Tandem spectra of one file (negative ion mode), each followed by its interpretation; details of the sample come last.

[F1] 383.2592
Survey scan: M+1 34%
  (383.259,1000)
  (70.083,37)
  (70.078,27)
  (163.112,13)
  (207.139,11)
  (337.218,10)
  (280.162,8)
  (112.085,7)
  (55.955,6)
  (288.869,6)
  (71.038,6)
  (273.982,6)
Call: Best ion formula, uncertain: C25H35O3-. Retention time: 21.5 min. Energy setting: 21.5.

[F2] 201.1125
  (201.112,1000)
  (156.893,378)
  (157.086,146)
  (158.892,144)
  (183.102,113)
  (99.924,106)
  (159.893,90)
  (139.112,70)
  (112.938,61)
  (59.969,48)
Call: Best ion formula, uncertain: C10H17O4-. This scan alone may not settle the call. The spectrum may be mixed. Retention time: 21.5 min. Energy setting: 21.5.

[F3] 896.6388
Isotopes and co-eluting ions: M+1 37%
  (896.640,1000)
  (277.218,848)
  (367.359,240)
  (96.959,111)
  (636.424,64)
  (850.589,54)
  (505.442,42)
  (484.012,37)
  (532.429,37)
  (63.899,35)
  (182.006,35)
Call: A weak lead: PS 44:3, C50H92NO10P, [M-H]-. Retention time: 21.6 min. Energy setting: 21.5.
Assigned peaks: 896.640: C50H91NO10P- (precursor); 636.424: C32H63NO9P-; 505.442: C36H57O-; 367.359: C24H47O2-; 277.218: C18H29O2-

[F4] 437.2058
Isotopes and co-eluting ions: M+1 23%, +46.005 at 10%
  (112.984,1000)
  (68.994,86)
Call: Best ion formula, uncertain: C23H30N2NaO5-. This ion alone may not settle the call. Retention time: 21.7 min. Energy setting: 21.5.

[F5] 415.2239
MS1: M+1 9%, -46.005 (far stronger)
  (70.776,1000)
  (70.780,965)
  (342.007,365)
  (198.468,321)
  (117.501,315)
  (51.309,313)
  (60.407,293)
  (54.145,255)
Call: Best ion formula, uncertain: C23H31N2O5-. This ion alone may not settle the call. Some main peaks are unassigned, so the spectrum may be mixed. Retention time: 21.6 min. Energy setting: 21.5.

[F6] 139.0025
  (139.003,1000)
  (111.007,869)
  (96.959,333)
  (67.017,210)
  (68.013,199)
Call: Reads as inorganic or metal-containing ion. This scan alone may not settle the call. Retention time: 21.5 min. Energy setting: 21.5.

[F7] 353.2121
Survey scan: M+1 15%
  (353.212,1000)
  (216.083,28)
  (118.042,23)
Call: Best ion formula, uncertain: C23H29O3-. This scan alone may not settle the call. Retention time: 21.6 min. Energy setting: 21.5.

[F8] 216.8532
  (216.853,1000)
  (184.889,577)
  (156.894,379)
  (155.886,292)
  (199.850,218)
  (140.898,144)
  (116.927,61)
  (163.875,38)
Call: Reads as inorganic or metal-containing ion. The spectrum may be mixed. Retention time: 21.6 min. Energy setting: 21.5.

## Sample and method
Organism or sample type: Solanum lycopersicum
Instrument: Thermo Q Exactive Plus Orbitrap
Study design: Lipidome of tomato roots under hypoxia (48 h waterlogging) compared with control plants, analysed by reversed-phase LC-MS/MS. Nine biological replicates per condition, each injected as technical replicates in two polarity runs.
Method: C30 reversed phase, negative mode
Material: roots
Treatment: control (no waterlogging)
Extract: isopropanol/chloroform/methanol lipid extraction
Strain: Moneymaker
Study: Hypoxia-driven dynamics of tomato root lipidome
